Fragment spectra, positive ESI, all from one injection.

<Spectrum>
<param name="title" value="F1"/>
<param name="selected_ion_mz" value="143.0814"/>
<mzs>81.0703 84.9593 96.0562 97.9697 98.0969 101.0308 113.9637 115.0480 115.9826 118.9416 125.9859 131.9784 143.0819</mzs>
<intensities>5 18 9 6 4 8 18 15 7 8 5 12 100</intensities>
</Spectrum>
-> Composition C6H11N2O2+; not identified further. This scan alone may not settle the call. Retention 0.5 min.

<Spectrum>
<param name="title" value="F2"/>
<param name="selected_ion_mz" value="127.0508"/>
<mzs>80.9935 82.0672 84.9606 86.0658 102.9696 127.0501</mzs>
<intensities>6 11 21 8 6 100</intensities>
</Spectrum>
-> Composition C5H7N2O2+; not identified further. This scan alone may not settle the call. Retention 0.6 min.

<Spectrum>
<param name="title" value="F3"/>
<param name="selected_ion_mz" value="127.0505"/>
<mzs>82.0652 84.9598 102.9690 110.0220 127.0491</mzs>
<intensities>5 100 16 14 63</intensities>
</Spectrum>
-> C5H7N2O2+; most likely C5H6N2O2 as [M+H]+. No structure assigned. Some main peaks are unassigned, so the spectrum may be mixed. Retention 0.6 min.

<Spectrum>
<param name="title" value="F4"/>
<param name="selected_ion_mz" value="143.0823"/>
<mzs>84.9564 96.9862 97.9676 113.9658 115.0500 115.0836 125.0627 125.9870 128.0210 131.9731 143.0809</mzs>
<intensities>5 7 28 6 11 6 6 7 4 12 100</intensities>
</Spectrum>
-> Composition C6H11N2O2+; not identified further. This scan alone may not settle the call. Retention 0.6 min.

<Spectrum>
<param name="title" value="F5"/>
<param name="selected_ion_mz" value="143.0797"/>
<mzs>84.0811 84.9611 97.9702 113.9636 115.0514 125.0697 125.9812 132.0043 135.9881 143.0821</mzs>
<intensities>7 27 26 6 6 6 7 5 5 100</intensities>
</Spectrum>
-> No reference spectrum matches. Formula: undetermined. Losses from the precursor: H2O to 125.0697. Retention 0.7 min.

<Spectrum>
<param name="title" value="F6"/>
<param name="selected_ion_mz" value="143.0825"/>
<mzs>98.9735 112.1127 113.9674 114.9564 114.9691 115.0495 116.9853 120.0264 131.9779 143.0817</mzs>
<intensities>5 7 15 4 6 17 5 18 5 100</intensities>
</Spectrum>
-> Best ion formula, uncertain: C6H11N2O2+. This scan alone may not settle the call. Retention 0.7 min.

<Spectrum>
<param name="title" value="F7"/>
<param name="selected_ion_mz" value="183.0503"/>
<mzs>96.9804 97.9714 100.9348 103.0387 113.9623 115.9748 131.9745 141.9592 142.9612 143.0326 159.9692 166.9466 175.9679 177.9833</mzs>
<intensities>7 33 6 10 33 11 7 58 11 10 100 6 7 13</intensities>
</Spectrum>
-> Likely inorganic or metal-containing ion. Retention 0.9 min.

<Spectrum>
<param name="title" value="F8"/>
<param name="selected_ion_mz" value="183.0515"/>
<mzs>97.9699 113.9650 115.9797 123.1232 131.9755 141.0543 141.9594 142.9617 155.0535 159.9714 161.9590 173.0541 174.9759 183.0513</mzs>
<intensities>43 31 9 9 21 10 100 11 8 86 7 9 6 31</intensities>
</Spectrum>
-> Likely inorganic or metal-containing ion. Retention 0.9 min.

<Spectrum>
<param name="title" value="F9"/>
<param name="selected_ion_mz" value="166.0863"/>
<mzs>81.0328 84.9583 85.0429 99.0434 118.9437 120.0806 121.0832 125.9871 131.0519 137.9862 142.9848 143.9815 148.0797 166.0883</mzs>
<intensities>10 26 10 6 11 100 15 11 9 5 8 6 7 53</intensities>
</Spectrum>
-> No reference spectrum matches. Formula candidates: C9H12NO2+ (29% of fragment height). Losses from the precursor: CH2O2 to 120.0806. By mass alone: 120.0806 C8H10N+. Retention 1.0 min.

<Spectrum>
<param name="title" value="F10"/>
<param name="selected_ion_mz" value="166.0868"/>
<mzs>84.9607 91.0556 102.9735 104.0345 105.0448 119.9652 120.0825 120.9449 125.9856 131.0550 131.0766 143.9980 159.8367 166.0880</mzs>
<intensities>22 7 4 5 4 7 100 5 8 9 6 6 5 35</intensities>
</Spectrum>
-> Composition C9H12NO2+; not identified further. This scan alone may not settle the call. Retention 1.1 min.

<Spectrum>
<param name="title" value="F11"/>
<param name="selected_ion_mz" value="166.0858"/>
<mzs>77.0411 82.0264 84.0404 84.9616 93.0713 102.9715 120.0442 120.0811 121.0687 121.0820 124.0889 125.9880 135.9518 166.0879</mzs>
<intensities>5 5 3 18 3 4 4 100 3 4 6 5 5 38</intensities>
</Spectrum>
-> Likely Phenylalanine, NC(Cc1ccccc1)C(=O)O (C9H11NO2, [M+H]+). Retention 1.1 min.
Candidates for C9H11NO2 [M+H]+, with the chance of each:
- Phenylalanine, NC(Cc1ccccc1)C(=O)O: 81%
- other: 19%
Annotated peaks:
- m/z 120.0811 C8H10N+ phenylalanine immonium
- m/z 166.0879 C9H12NO2+ precursor

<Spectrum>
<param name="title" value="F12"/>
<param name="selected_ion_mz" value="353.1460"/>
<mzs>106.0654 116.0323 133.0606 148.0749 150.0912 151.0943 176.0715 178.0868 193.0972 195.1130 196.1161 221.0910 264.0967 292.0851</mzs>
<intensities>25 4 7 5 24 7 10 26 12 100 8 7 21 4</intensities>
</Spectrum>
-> C15H21N4O6+; most likely C15H20N4O6 as [M+H]+. No structure assigned. Retention 2.1 min.
Annotated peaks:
- m/z 106.0654 C7H8N+
- m/z 133.0606 C4H9N2O3+
- m/z 148.0749 C9H10NO+
- m/z 150.0912 C9H12NO+
- m/z 178.0868 C10H12NO2+
- m/z 193.0972 C10H13N2O2+
- m/z 195.1130 C10H15N2O2+
- m/z 221.0910 C11H13N2O3+
- m/z 264.0967 C12H14N3O4+

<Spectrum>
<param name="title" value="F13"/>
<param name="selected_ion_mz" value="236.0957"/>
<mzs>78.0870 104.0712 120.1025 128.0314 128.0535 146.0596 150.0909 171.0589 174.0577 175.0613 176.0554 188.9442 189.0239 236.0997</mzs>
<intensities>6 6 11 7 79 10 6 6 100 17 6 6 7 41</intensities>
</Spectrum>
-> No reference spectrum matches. Formula candidates: C9H18NO4S+ (53% of fragment height). Under C9H18NO4S+: fragment formulas: 174.0577 C7H12NO2S+, 150.0909 C9H12NO+, 146.0596 C9H8NO+, 128.0535 C6H10NS+, 120.1025 C5H14NO2+, 104.0712 C4H10NO2+. Retention 2.1 min.

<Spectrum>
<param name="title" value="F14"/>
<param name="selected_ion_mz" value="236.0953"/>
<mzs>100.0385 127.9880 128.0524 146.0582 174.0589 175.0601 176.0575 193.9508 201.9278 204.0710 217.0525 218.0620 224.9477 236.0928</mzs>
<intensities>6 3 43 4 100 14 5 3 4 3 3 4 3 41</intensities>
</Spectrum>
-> Best ion formula, uncertain: C9H18NO4S+. Retention 2.1 min.
Annotated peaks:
- m/z 100.0385 C4H6NO2+
- m/z 128.0524 C6H10NS+
- m/z 174.0589 C7H12NO2S+
- m/z 236.0928 C9H18NO4S+ precursor

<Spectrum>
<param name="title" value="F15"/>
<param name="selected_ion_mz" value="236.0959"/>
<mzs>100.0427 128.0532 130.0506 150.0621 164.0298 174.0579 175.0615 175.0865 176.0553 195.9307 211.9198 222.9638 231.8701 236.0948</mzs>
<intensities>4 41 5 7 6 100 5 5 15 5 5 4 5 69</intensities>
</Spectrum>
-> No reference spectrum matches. Formula candidates: C9H18NO4S+ (37% of fragment height). By mass alone: 130.0506 C5H8NO3+. Retention 2.1 min.

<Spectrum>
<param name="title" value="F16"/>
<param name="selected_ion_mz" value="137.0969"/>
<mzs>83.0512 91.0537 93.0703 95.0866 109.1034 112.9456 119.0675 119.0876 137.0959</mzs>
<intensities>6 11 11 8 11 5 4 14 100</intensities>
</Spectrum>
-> Composition C9H13O+; not identified further. This scan alone may not settle the call. Retention 2.3 min.

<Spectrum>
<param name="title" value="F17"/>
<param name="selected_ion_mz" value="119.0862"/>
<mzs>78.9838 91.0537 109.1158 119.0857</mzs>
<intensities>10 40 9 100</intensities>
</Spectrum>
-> Best ion formula, uncertain: C9H11+. Retention 2.3 min.
Annotated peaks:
- m/z 91.0537 C7H7+
- m/z 119.0857 C9H11+ precursor

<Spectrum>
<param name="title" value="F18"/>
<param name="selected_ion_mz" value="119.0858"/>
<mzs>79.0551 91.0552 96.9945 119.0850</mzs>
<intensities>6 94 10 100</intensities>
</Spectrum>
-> Best ion formula, uncertain: C9H11+. Retention 2.3 min.

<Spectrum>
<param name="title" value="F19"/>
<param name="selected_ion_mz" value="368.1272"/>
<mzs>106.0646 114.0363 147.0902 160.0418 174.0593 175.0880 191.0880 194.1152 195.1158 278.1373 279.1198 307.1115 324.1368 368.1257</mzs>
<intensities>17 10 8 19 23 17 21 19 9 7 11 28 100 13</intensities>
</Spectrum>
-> C16H22N3O5S+; most likely C16H21N3O5S as [M+H]+. No structure assigned. This scan alone may not settle the call. Retention 2.3 min.
Candidates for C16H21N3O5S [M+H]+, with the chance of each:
- CC1(C)SC(C(NC(=O)C(N)c2ccccc2)C(=O)O)NC1C(=O)O: 46%
- other: 54%
Annotated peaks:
- m/z 106.0646 C7H8N+
- m/z 114.0363 C5H8NS+
- m/z 160.0418 C6H10NO2S+
- m/z 191.0880 C12H15S+
- m/z 278.1373 C15H20NO4+
- m/z 279.1198 C13H17N3O4+•
- m/z 307.1115 C15H19N2O3S+
- m/z 324.1368 C15H22N3O3S+
- m/z 368.1257 C16H22N3O5S+ precursor

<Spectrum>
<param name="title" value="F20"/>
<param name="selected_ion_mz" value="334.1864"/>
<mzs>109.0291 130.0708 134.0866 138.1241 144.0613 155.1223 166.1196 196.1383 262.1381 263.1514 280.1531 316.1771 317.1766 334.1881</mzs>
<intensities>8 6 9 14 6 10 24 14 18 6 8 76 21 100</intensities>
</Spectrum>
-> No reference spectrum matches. Formula: undetermined. Losses from the precursor: 3 H2O to 280.1531. By mass alone: 109.0291 C6H5O2+. Retention 2.3 min.

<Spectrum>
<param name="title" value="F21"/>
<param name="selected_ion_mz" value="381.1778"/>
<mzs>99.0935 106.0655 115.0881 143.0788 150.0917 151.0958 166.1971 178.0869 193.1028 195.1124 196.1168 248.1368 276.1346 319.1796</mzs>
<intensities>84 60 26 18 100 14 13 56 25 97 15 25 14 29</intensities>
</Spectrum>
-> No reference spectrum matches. Formula: undetermined. By mass alone: 150.0917 C9H12NO+, 106.0655 C7H8N+. Retention 2.3 min.

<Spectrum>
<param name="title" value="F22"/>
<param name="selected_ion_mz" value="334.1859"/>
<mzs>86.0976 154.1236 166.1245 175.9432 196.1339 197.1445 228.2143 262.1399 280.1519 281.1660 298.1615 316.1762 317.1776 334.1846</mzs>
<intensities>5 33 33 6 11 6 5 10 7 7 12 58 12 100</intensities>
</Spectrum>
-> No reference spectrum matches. Formula: undetermined. Losses from the precursor: H2O to 316.1762, C6H12O6 to 154.1236. Retention 2.3 min.

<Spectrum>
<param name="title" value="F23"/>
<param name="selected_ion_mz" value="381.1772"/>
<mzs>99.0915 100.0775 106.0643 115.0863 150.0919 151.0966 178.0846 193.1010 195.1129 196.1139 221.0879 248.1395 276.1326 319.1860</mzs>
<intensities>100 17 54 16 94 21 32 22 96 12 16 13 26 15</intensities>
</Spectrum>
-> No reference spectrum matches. Formula: undetermined. By mass alone: 150.0919 C9H12NO+, 115.0863 C5H11N2O+, 106.0643 C7H8N+, 99.0915 C5H11N2+. Retention 2.3 min.

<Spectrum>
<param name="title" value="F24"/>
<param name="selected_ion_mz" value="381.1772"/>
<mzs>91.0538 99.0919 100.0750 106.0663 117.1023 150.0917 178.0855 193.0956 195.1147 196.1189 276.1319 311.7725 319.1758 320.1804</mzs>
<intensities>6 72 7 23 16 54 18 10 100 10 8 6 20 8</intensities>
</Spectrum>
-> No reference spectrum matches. Formula: undetermined. By mass alone: 150.0917 C9H12NO+, 117.1023 C5H13N2O+, 99.0919 C5H11N2+, 91.0538 C7H7+. Retention 2.3 min.

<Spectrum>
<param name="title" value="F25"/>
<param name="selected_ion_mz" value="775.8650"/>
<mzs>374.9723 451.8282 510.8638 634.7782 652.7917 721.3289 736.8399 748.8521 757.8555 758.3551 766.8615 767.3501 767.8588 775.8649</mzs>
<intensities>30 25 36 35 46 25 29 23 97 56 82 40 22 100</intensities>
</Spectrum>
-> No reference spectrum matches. Formula: undetermined. Losses from the precursor: H2O to 757.8555, HCN to 748.8521. Retention 2.4 min.

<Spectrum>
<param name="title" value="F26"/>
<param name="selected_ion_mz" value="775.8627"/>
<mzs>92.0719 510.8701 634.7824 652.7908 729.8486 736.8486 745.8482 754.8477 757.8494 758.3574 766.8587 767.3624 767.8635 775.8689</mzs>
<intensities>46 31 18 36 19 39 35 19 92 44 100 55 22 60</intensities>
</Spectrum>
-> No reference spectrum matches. Formula: undetermined. Losses from the precursor: H2O to 757.8494, CH2O to 745.8482. Retention 2.4 min.

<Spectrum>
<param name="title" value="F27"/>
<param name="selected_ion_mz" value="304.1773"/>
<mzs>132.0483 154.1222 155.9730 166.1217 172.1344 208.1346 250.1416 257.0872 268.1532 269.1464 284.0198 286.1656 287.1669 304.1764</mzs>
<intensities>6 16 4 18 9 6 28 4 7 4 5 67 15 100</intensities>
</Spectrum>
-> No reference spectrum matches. Formula candidates: C14H26NO6+ (42% of fragment height). The first would be C14H25NO6 as [M+H]+. Under C14H26NO6+: assigned ions: 286.1656 C14H24NO5+, 268.1532 C14H22NO4+, 166.1217 C10H16NO+, 154.1222 C9H16NO+. Losses from the precursor: H2O to 286.1656, C5H8O4 to 172.1344. Retention 2.4 min.

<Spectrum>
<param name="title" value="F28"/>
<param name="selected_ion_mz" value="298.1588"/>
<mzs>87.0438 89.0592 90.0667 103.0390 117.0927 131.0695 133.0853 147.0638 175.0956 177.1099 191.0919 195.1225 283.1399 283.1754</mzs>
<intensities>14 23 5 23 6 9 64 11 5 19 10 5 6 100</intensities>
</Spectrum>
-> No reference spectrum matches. Formula: undetermined. By mass alone: 89.0592 C4H9O2+, 87.0438 C4H7O2+. Retention 2.5 min.

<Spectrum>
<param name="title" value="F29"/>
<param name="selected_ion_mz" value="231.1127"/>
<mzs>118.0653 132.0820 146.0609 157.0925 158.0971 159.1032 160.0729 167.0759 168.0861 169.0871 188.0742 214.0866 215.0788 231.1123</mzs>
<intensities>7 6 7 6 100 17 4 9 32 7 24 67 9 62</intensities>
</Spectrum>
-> C13H15N2O2+; most likely C13H14N2O2 as [M+H]+. No structure assigned. Retention 2.5 min.
Candidates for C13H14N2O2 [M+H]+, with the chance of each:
- Tetrahydroharman-3-carboxylic acid, CC1NC(C(=O)O)Cc2c1[nH]c1ccccc21: 33%
- CC1Cc2c([nH]c3ccccc23)C(C(=O)O)N1: 4%
- other: 63%
Annotated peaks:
- m/z 118.0653 C8H8N+
- m/z 158.0971 C11H12N+
- m/z 214.0866 C13H12NO2+
- m/z 231.1123 C13H15N2O2+ precursor

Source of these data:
Sample origin: Homo sapiens
Acquired on: maXis impact HD
Sample: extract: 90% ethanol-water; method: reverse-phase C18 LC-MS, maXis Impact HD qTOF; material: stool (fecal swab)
Data set: American Gut Phase 1 - Metabolomics
